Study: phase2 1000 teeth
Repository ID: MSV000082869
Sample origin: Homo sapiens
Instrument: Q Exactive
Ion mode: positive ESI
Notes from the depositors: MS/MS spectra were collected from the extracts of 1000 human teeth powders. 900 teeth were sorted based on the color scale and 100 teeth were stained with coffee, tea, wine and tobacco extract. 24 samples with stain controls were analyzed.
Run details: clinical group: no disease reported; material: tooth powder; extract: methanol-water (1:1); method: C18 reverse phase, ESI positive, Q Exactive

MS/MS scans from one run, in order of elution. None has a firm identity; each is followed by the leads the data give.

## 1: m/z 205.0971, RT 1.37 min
120.081	100	C8H10N+
205.096	47	precursor
177.102	22	C10H13N2O+
132.081	18	C9H10N+
188.071	13	C11H10NO2+
146.060	10	C9H8NO+
131.049	8	C9H7O+
160.076	7	C10H10NO+
91.054	6	C7H7+
187.086	6	C11H11N2O+
114.042	5
148.076	5	C9H10NO+
118.065	4
163.086	3
106.068	2
103.054	2
84.045	2
187.122	2
Interpretation: Tentatively O=C1CNC(=O)C(Cc2ccccc2)N1 or a related isomer (C11H12N2O2, [M+H]+). Likely class: Carboxylic acids and derivatives.
Chance of each structure for C11H12N2O2 [M+H]+: 0.56 O=C1CNC(=O)C(Cc2ccccc2)N1; 0.44 other

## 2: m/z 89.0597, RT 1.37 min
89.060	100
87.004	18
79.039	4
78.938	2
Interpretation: The ion is C4H9O2+. A better scan would help confirm this.

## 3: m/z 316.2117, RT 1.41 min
316.212	100	precursor
216.123	73	C10H18NO4+
116.107	20	C6H14NO+
116.071	19	C5H10NO2+
159.065	18	C7H11O4+
176.092	16	C7H14NO4+
173.128	12
123.117	11	C9H15+
86.097	8	C5H12N+
102.091	6	C5H12NO+
84.081	5	C5H10N+
81.070	4	C6H9+
115.039	4	C5H7O3+
99.044	4	C5H7O2+
146.060	3	C9H8NO+
85.065	3	C5H9O+
87.044	3
144.065	2
299.258	2
201.123	2
128.107	2
260.150	2
185.092	2
83.086	2
76.076	2
184.169	1
Interpretation: Tentatively COC(=O)CCC(=O)OCCN1C(C)(C)CC(O)CC1(C)C (C16H29NO5, [M+H]+).
Chance of each structure for C16H29NO5 [M+H]+: 0.67 COC(=O)CCC(=O)OCCN1C(C)(C)CC(O)CC1(C)C; 0.07 C=C(CC(=O)OC)OOCCN1C(C)(C)CC(O)CC1(C)C; 0.03 COC(=O)CCC(=O)OCCN1C(C)(C)CCC(O)C1(C)C; 0.23 other

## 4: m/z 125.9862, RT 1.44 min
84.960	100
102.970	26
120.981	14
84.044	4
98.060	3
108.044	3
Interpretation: Reads as calcium adduct ion (CaC3H4NO2+).

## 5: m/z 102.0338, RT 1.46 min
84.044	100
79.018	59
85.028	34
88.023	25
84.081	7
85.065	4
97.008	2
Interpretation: No formula scored well. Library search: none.

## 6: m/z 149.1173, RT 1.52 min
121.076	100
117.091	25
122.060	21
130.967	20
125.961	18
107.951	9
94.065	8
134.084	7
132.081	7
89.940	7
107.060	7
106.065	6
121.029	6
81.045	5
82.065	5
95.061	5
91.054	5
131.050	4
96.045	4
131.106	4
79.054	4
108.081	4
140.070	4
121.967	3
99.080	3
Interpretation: Precursor loses CH4O to 117.091. No formula scored well. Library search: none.

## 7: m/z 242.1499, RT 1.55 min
197.128	100	C10H17N2O2+
86.096	79	C5H12N+
84.044	31	C4H6NO+
225.123	13	C11H17N2O3+
129.066	11	C5H9N2O2+
141.066	9	C6H9N2O2+
129.102	3
131.118	3
113.071	2
Interpretation: Tentatively CC(C)CC1NC(=O)C(CCC(N)=O)NC1=O or a related isomer (C11H19N3O3, [M+H]+). Likely class: Carboxylic acids and derivatives.
Chance of each structure for C11H19N3O3 [M+H]+: 0.63 CC(C)CC1NC(=O)C(CCC(N)=O)NC1=O; 0.03 3-(5-butan-2-yl-3,6-dioxopiperazin-2-yl)propanamide, CCC(C)C1NC(=O)C(CCC(N)=O)NC1=O (in silico); 0.34 other

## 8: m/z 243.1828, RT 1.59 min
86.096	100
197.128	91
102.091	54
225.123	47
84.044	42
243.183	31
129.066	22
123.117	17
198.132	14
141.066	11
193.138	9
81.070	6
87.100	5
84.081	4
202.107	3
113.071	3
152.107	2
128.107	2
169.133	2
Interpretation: By mass alone: 141.066 C6H9N2O2+, 129.066 C5H9N2O2+, 123.117 C9H15+, 86.096 C5H12N+, 84.044 C4H6NO+, 81.070 C6H9+. No formula scored well. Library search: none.

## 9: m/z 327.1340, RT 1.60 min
136.076	100	C8H10NO+
107.049	27	C7H7O+
327.134	23	precursor
221.092	12	C11H13N2O3+
299.139	12	C17H19N2O3+
86.060	11	C4H8NO+
86.097	10	C5H12N+
169.134	10
183.149	8
197.128	7
211.144	7
254.118	7	C16H16NO2+
171.076	7	C7H11N2O3+
214.155	6
184.153	6
115.087	4	C5H11N2O+
212.148	3
114.043	3
299.068	3
119.049	3
193.097	3
256.165	3
143.082	3
129.102	3
116.070	3
143.118	2
91.054	2
98.060	2
157.097	2
185.092	2
230.158	2
Interpretation: Likely O=C1NC(Cc2ccc(O)cc2)C(=O)NC1Cc1ccc(O)cc1 or a close isomer (C18H18N2O4, [M+H]+). Likely class: Carboxylic acids and derivatives.
Chance of each structure for C18H18N2O4 [M+H]+: 0.76 O=C1NC(Cc2ccc(O)cc2)C(=O)NC1Cc1ccc(O)cc1; 0.24 other

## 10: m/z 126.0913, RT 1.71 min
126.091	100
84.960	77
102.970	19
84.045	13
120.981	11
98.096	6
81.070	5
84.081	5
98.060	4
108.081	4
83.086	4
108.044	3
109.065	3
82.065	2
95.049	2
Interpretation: The ion is C7H12NO+.

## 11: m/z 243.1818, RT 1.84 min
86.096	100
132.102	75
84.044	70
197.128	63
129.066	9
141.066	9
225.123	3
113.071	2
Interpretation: Ranked ion formulas (unconfirmed): C11H23N4O2+ 0.58. If right, neutral C11H22N4O2, [M+H]+. Assuming C11H23N4O2+: fragment formulas: 197.128 C10H17N2O2+, 141.066 C6H9N2O2+, 132.102 C6H14NO2+, 129.066 C5H9N2O2+, 86.096 C5H12N+, 84.044 C4H6NO+. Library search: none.

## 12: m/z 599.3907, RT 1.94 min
599.391	100	precursor
216.123	90	C10H18NO4+
184.170	82	C11H22NO+
298.201	36	C16H28NO4+
84.081	35	C5H10N+
123.117	23	C9H15+
159.065	20	C7H11O4+
202.107	13	C9H16NO4+
166.159	10	C11H20N+
285.181	9	C14H25N2O4+
302.196	9	C15H28NO5+
499.302	9	C25H43N2O8+
385.270	8	C20H37N2O5+
81.070	8	C6H9+
102.091	7	C5H12NO+
86.097	6	C5H12N+
86.060	6	C4H8NO+
115.039	6	C5H7O3+
242.139	5	C12H20NO4+
227.139	5	C11H19N2O3+
171.076	4	C7H11N2O3+
128.107	4	C7H14NO+
99.044	4	C5H7O2+
162.076	3
145.049	3
129.102	3
110.097	3
245.150	2
143.082	2
126.055	2
127.087	2
169.097	2
459.272	2
324.216	2
85.065	2
155.081	2
Interpretation: Ion formula probably C31H55N2O9+.

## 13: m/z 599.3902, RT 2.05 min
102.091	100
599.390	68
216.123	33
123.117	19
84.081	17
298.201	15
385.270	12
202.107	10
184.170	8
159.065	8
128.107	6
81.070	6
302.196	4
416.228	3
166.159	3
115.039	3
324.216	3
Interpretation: By mass alone: 123.117 C9H15+, 84.081 C5H10N+, 81.070 C6H9+. Ranked ion formulas (unconfirmed): C31H55N2O9+ 0.26. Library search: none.

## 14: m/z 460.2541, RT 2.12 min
246.133	100	C11H20NO5+
460.255	47	precursor
216.123	39	C10H18NO4+
123.117	31	C9H15+
189.076	21	C8H13O5+
102.091	11	C5H12NO+
84.081	10	C5H10N+
159.065	10	C7H11O4+
81.070	10	C6H9+
99.044	9	C5H7O2+
101.023	8	C4H5O3+
115.039	7	C5H7O3+
145.050	6	C6H9O4+
272.149	5	C13H22NO5+
206.102	3
Interpretation: Likely formula C22H37NO9 ([M+H]+, ion C22H38NO9+).
Chance of each structure for C22H37NO9 [M+H]+: 0.20 COC(=O)CCC(=O)OC1CC(C)(C)N(CCOC(=O)CCC(=O)OCCO)C(C)(C)C1 (in silico); 0.80 other

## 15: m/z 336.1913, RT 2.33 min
120.081	100	C8H10N+
143.118	31	C7H15N2O+
86.096	26	C5H12N+
167.070	16	C9H11O3+
177.102	16	C10H13N2O+
205.097	15	C11H13N2O2+
189.123	10	C8H17N2O3+
273.133	10
166.086	8	C9H12NO2+
132.102	8	C6H14NO2+
209.129	6	C11H17N2O2+
336.193	5	precursor
237.123	5	C12H17N2O3+
171.113	5	C8H15N2O2+
265.118	4	C13H17N2O4+
132.081	2
133.086	2
Interpretation: Tentatively Gly-Leu-Phe, CC(C)CC(NC(=O)CN)C(=O)NC(Cc1ccccc1)C(=O)O or a related isomer (C17H25N3O4, [M+H]+).
Chance of each structure for C17H25N3O4 [M+H]+: 0.29 Gly-Leu-Phe, CC(C)CC(NC(=O)CN)C(=O)NC(Cc1ccccc1)C(=O)O; 0.05 Gly-Phe-Leu, CC(C)CC(NC(=O)C(Cc1ccccc1)NC(=O)CN)C(=O)O; 0.05 Gly-Phe-Ile, CCC(C)C(NC(=O)C(Cc1ccccc1)NC(=O)CN)C(=O)O; 0.05 Gly-Ile-Phe, CCC(C)C(NC(=O)CN)C(=O)NC(Cc1ccccc1)C(=O)O; 0.56 other
